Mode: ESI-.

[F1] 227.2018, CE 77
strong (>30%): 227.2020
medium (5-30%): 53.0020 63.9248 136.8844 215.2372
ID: Ion formula probably C14H27O2-. A better scan would help confirm this. tR 18.4 min.

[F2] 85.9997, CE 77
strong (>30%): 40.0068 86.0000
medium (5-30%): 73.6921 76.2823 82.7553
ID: Composition CN3O2-; not identified further. A better scan would help confirm this. tR 18.4 min.

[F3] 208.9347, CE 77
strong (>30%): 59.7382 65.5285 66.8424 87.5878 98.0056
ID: Ion formula probably C2H6ClO5S2-. This ion alone may not settle the call. Much of the strong signal is not assigned to this ion. tR 18.4 min.

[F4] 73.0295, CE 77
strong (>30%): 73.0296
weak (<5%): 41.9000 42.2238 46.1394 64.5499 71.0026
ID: Composition C3H5O2-; not identified further. A better scan would help confirm this. tR 18.4 min.

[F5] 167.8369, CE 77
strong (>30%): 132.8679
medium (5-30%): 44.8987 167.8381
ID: Reads as inorganic or metal-containing ion. A better scan would help confirm this. Confidence 0.78. tR 18.5 min.

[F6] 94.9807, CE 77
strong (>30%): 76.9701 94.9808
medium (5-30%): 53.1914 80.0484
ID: Composition CH3O3S-; not identified further. A better scan would help confirm this. Confidence 0.94. tR 18.5 min.
Fragment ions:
  94.9808: CH3O3S- (precursor)
  76.9701: CHO2S-
Chance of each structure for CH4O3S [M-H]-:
  0.23 Methanesulfonic acid, CS(=O)(=O)O
  0.04 C=S(=O)(O)O
  0.73 none of these

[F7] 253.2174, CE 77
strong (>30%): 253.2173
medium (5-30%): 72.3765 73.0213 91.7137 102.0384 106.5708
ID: Composition C16H29O2-; not identified further. A better scan would help confirm this. tR 18.5 min.

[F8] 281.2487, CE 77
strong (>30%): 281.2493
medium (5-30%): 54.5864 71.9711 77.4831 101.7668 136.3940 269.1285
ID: Composition C18H33O2-; not identified further. A better scan would help confirm this. tR 18.5 min.

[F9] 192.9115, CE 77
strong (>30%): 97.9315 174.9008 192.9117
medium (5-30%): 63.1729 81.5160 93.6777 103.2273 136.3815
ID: Reads as inorganic or metal-containing ion. A better scan would help confirm this. Confidence 0.78. tR 18.5 min.

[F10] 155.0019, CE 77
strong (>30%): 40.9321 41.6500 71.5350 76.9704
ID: Ion formula probably C3H7O5S-. A better scan would help confirm this. tR 18.5 min.

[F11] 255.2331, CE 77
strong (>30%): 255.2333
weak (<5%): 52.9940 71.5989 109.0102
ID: Ion formula probably C16H31O2-. A better scan would help confirm this. tR 18.5 min.

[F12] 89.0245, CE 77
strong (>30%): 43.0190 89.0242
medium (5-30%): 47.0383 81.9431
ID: Ion formula probably C3H5O3-. Confidence 0.89. tR 18.5 min.
Fragment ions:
  89.0242: C3H5O3- (precursor)
  43.0190: C2H3O-

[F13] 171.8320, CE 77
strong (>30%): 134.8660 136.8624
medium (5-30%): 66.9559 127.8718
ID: Reads as inorganic or metal-containing ion. Confidence 0.80. tR 18.5 min.

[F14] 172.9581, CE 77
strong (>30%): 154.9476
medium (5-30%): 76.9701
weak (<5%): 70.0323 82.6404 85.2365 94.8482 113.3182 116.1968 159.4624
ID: Ion formula probably C2H5O5S2-. Confidence 0.64. tR 18.5 min.
Fragment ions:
  154.9476: C2H3O4S2-
  76.9701: CHO2S-

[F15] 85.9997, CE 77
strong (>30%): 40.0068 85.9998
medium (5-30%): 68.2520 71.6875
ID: Composition CN3O2-; not identified further. A better scan would help confirm this. tR 18.5 min.

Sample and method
MS platform: Thermo Orbitrap Exploris 240
Run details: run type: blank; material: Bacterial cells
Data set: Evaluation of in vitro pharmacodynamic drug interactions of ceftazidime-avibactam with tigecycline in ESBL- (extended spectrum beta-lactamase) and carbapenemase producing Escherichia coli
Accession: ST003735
